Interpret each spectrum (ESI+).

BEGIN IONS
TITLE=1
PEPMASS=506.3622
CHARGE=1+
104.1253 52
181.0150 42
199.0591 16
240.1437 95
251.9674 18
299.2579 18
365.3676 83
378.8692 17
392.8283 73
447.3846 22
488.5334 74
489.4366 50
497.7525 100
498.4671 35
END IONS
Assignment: Tentative composition C26H53NO6P+. Some main peaks are unassigned, so the spectrum may be mixed. Retention time: 8.6 min.

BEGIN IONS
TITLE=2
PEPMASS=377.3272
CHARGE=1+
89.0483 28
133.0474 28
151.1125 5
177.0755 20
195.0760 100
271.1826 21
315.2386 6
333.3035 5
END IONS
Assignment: Composition C21H45O5+; not identified further. A better scan would help confirm this. Some main peaks are unassigned, so the spectrum may be mixed. Retention time: 8.6 min.

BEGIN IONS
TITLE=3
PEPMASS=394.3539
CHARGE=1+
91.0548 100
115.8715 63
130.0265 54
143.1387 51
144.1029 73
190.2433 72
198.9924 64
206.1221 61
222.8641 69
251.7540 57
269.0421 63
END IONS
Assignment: Tentative composition C21H48NO5+. A better scan would help confirm this. Retention time: 8.6 min.

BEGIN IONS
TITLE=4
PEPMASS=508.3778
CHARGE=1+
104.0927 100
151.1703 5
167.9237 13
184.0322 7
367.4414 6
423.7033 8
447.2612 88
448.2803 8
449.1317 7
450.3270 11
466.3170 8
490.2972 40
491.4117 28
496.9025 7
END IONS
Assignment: Tentative composition C26H55NO6P+. A better scan would help confirm this. Some main peaks are unassigned, so the spectrum may be mixed. Retention time: 8.7 min.

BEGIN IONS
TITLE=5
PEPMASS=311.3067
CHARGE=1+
101.1077 5 C5H13N2+
242.2489 4 C15H32NO+
268.2644 78 C17H34NO+
282.2801 100 C18H36NO+
311.3069 54 C19H39N2O+ precursor
END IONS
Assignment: Ion C19H39N2O+, likely [M+H]+ of C19H38N2O; structure open. Retention time: 8.7 min.

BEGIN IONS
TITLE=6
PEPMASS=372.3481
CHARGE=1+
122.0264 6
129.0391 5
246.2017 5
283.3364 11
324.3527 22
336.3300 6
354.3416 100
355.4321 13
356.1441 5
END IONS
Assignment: Composition C22H46NO3+; not identified further. Retention time: 8.7 min.

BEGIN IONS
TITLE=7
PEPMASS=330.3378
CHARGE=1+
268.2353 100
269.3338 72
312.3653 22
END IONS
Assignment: Tentative composition C20H44NO2+. Some main peaks are unassigned, so the spectrum may be mixed. Retention time: 8.8 min.

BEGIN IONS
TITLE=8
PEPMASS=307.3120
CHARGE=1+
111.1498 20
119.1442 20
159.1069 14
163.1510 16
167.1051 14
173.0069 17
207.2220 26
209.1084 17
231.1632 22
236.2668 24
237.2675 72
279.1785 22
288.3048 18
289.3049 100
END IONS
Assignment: Tentative composition C20H39N2+. A better scan would help confirm this. Some main peaks are unassigned, so the spectrum may be mixed. Retention time: 8.8 min.

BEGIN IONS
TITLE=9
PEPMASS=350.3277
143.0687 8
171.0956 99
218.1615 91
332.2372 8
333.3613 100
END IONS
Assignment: Tentative composition C19H44NO4+. Another ion of the same compound would help confirm this. Some main peaks are unassigned, so the spectrum may be mixed. Retention time: 8.9 min.

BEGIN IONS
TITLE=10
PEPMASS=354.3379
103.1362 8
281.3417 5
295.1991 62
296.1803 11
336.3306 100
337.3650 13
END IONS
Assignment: Tentative composition C22H44NO2+. A better scan would help confirm this. Retention time: 9.0 min.

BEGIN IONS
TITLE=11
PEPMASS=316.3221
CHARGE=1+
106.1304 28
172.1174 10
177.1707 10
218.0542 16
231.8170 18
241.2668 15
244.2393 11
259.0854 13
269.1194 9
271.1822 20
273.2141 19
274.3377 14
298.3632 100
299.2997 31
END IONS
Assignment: Tentative composition C19H42NO2+. A better scan would help confirm this. Some main peaks are unassigned, so the spectrum may be mixed. Retention time: 9.0 min.

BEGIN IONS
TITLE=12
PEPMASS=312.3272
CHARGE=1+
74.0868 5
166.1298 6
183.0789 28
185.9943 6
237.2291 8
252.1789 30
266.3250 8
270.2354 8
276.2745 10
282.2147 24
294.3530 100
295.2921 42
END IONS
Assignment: Tentative composition C20H42NO+. A better scan would help confirm this. Some main peaks are unassigned, so the spectrum may be mixed. Retention time: 9.0 min.

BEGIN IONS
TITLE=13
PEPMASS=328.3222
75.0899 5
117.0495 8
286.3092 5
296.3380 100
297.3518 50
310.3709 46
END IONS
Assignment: Composition C20H42NO2+; not identified further. A better scan would help confirm this. Some main peaks are unassigned, so the spectrum may be mixed. Retention time: 9.0 min.

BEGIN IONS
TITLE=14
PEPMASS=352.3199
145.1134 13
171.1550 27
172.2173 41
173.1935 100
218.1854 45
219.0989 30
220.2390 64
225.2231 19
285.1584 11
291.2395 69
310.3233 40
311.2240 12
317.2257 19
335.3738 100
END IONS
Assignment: Tentative composition C20H43NNaO2+. Another ion of the same compound would help confirm this. Some main peaks are unassigned, so the spectrum may be mixed. Retention time: 9.0 min.

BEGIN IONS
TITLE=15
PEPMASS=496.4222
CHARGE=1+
97.1014 6 C7H13+
99.1172 4 C7H15+
104.1073 8
117.0913 5 C6H13O2+
133.0863 100
177.1125 27
184.0736 4
195.1233 7 C8H19O5+
239.1497 5 C10H23O6+
283.1759 21 C12H27O7+
285.2813 5
479.3964 6 C26H55O7+
END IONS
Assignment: [M+NH4]+ of C26H54O7; a weak lead is 3,6,9,12,15,18-Hexaoxadotriacontan-1-ol, CCCCCCCCCCCCCCOCCOCCOCCOCCOCCOCCO or something close to it. Likely class: Organooxygen compounds. Retention time: 9.0 min.
Chance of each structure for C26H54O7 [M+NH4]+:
  3,6,9,12,15,18-Hexaoxadotriacontan-1-ol, CCCCCCCCCCCCCCOCCOCCOCCOCCOCCOCCO (0.41)
  CCCCCCCCCCCCC(C)OCCOCCOCCOCCOCCOCCO (in silico) (0.07)
  none of these (0.52)

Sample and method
Sample origin: Homo sapiens
Acquired on: LTQ Orbitrap Velos
Preparation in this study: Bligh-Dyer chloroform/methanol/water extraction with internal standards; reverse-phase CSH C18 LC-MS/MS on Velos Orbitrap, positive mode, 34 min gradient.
Run details: material: cells; strain: HEK293T; time: 48 h
Study: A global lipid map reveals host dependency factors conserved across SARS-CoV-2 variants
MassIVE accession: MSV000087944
